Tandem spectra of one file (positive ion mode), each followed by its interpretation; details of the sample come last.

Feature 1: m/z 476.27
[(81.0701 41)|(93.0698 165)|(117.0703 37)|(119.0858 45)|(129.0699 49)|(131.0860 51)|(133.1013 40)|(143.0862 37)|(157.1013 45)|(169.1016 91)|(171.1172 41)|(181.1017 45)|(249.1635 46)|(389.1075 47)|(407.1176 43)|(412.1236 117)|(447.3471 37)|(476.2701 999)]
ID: Fragments with one fitting formula: 171.1172 C13H15+, 169.1016 C13H13+, 157.1013 C12H13+, 143.0862 C11H11+, 133.1013 C10H13+, 131.0860 C10H11+, 129.0699 C10H9+, 119.0858 C9H11+, 117.0703 C9H9+, 93.0698 C7H9+, 81.0701 C6H9+. tR 10.1 min.

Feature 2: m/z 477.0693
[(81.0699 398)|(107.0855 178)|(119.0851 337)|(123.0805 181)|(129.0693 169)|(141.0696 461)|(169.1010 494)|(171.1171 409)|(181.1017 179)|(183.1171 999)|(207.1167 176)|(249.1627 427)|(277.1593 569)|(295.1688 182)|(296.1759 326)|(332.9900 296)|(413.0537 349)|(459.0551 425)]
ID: Fragments with one fitting formula: 171.1171 C13H15+, 169.1010 C13H13+, 141.0696 C11H9+, 123.0805 C8H11O+, 119.0851 C9H11+, 107.0855 C8H11+, 81.0699 C6H9+. tR 10.1 min.

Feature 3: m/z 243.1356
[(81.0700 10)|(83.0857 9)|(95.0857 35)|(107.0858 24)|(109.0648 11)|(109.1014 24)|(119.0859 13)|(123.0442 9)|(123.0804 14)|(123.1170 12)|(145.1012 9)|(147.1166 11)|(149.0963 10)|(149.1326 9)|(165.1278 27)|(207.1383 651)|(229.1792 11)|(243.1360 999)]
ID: Fragments with one fitting formula: 95.0857 C7H11+. tR 10.2 min.

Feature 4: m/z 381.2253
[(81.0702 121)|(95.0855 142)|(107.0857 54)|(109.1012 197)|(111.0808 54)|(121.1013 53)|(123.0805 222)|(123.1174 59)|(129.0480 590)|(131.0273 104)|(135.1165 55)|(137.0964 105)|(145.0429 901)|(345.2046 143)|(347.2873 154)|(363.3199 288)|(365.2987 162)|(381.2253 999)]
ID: Fragments with one fitting formula: 137.0964 C9H13O+, 135.1165 C10H15+, 123.1174 C9H15+, 123.0805 C8H11O+, 121.1013 C9H13+, 111.0808 C7H11O+, 109.1012 C8H13+, 107.0857 C8H11+, 95.0855 C7H11+, 81.0702 C6H9+. tR 10.2 min.

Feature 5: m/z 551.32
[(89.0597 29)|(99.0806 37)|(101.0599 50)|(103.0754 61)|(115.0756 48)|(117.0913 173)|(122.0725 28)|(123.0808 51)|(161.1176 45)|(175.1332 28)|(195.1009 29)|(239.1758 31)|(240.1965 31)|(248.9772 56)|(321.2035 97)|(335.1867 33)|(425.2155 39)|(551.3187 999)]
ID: Fragments with one fitting formula: 161.1176 C8H17O3+, 123.0808 C8H11O+, 117.0913 C6H13O2+, 115.0756 C6H11O2+, 103.0754 C5H11O2+, 101.0599 C5H9O2+, 99.0806 C6H11O+, 89.0597 C4H9O2+. Often a marker: 89.0597 (polyethylene glycol unit); isomers are possible. tR 10.2 min.

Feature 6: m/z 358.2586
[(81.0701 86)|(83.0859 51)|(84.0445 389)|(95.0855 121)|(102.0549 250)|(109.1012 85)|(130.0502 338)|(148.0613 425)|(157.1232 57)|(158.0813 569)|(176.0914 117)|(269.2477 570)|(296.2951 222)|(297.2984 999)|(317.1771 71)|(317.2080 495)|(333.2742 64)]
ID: Fragments with one fitting formula: 158.0813 C7H12NO3+, 157.1232 C9H17O2+, 130.0502 C5H8NO3+, 109.1012 C8H13+, 102.0549 C4H8NO2+, 95.0855 C7H11+, 84.0445 C4H6NO+, 83.0859 C6H11+, 81.0701 C6H9+. Often a marker: 84.0445 (glutamate or glutamine fragment); isomers are possible. tR 10.3 min.

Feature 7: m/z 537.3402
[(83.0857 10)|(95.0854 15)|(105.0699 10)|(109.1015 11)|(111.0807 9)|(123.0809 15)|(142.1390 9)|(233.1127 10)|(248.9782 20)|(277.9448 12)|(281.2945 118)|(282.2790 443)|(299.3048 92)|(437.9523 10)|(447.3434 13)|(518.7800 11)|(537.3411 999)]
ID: No confident match or formula. tR 10.4 min.

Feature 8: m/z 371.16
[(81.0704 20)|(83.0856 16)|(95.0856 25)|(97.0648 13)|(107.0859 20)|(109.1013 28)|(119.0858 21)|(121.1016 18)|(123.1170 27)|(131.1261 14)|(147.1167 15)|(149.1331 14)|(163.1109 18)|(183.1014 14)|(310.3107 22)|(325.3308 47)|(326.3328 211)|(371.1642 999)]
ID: Fragments with one fitting formula: 149.1331 C11H17+, 147.1167 C11H15+, 123.1170 C9H15+, 121.1016 C9H13+, 119.0858 C9H11+, 109.1013 C8H13+, 107.0859 C8H11+, 97.0648 C6H9O+, 95.0856 C7H11+, 83.0856 C6H11+, 81.0704 C6H9+. tR 10.5 min.

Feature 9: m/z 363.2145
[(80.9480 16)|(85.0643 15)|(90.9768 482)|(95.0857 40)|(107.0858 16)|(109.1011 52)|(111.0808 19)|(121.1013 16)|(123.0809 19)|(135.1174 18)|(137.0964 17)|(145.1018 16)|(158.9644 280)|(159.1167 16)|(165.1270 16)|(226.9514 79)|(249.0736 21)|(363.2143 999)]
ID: Fragments with one fitting formula: 109.1011 C8H13+, 95.0857 C7H11+. tR 10.6 min.

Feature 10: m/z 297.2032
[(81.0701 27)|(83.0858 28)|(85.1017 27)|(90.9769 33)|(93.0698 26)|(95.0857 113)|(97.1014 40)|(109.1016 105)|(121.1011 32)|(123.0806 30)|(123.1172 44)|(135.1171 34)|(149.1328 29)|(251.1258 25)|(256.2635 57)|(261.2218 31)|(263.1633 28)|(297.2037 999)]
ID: Fragments with one fitting formula: 97.1014 C7H13+, 95.0857 C7H11+, 93.0698 C7H9+, 85.1017 C6H13+, 83.0858 C6H11+, 81.0701 C6H9+. tR 10.9 min.

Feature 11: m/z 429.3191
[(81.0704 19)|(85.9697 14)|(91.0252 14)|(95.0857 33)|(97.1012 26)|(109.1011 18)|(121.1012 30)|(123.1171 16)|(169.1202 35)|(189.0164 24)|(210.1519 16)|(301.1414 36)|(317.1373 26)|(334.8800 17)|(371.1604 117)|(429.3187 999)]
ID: Fragments with one fitting formula: 123.1171 C9H15+, 121.1012 C9H13+, 109.1011 C8H13+, 97.1012 C7H13+, 95.0857 C7H11+, 81.0704 C6H9+. tR 10.9 min.

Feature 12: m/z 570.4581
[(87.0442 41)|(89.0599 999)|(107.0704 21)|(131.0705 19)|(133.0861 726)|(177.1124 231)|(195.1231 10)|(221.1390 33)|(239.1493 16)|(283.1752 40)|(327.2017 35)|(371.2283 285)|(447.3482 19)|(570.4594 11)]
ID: Fragments with one fitting formula: 133.0861 C6H13O3+, 89.0599 C4H9O2+. Often a marker: 133.0861 (polyethylene glycol unit), 89.0599 (polyethylene glycol unit); isomers are possible. tR 11.0 min.

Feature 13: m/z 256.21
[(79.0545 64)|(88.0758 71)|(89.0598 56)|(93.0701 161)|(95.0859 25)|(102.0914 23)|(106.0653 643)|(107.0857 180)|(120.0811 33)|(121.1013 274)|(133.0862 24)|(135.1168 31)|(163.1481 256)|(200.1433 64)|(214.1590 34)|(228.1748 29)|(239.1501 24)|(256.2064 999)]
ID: No annotation. tR 11.2 min.

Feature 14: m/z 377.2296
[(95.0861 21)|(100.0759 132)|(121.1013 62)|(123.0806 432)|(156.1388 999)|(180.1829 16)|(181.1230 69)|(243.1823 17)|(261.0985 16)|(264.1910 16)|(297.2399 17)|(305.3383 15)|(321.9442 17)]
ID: Fragments with one fitting formula: 156.1388 C9H18NO+, 123.0806 C8H11O+, 121.1013 C9H13+, 100.0759 C5H10NO+. tR 11.2 min.

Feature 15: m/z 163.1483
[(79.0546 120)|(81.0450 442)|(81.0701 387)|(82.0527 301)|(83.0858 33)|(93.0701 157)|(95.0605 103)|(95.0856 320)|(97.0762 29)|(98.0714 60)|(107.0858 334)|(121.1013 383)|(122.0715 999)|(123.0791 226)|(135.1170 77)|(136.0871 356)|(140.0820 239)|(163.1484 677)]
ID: Fragments with one fitting formula: 135.1170 C10H15+, 121.1013 C9H13+, 107.0858 C8H11+, 95.0856 C7H11+, 93.0701 C7H9+, 81.0701 C6H9+, 79.0546 C6H7+. tR 11.4 min.

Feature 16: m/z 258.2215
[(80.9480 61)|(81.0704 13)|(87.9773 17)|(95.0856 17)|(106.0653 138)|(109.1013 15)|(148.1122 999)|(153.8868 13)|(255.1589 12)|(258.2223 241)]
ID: Fragments with one fitting formula: 148.1122 C10H14N+, 106.0653 C7H8N+. tR 11.6 min.

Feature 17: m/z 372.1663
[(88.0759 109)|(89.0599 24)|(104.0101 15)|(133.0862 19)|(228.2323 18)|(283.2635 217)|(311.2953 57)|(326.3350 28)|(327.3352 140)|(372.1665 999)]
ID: Fragments with one fitting formula: 133.0862 C6H13O3+, 89.0599 C4H9O2+, 88.0759 C4H10NO+. tR 11.8 min.

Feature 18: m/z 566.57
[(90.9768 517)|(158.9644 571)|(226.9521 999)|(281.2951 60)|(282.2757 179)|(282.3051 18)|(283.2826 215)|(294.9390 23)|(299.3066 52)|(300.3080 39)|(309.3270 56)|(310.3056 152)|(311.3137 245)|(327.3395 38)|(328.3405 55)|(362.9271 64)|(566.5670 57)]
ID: Ion formula C36H73N2O2+; adduct and structure open. The selected precursor is its M+1 isotope peak. tR 12.2 min.

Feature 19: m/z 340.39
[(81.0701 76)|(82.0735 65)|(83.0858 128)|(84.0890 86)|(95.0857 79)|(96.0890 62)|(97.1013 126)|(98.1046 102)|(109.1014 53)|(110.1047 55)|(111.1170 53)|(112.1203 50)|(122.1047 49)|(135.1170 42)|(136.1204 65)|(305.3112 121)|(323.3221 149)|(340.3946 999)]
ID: Fragments with one fitting formula: 135.1170 C10H15+, 111.1170 C8H15+, 109.1014 C8H13+, 97.1013 C7H13+, 95.0857 C7H11+, 83.0858 C6H11+, 81.0701 C6H9+. tR 12.4 min.

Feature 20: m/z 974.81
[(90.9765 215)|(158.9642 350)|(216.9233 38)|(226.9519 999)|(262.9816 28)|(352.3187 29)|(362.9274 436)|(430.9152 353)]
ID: Likely salt cluster ion: C14H10O24F6Na13+. Confidence 0.88. tR 13.1 min.

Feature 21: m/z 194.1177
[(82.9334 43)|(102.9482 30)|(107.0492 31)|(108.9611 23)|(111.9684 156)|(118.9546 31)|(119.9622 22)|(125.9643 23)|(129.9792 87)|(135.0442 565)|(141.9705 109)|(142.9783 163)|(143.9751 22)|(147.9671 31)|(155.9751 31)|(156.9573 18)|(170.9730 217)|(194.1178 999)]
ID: Fragments with one fitting formula: 107.0492 C7H7O+. tR 13.3 min.

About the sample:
Species: Pseudo-nitzschia multiseries
MS platform: Q-Exactive
Preparation in this study: Solid phase extraction (PPL) of water, eluted with methanol; reverse phase C18 LC-MS, Q Exactive, positive electrospray.
Extract: filtered (DOM)
Material: culture dissolved organic matter
Title: Pseudonitzschia Metabolomes
Accession: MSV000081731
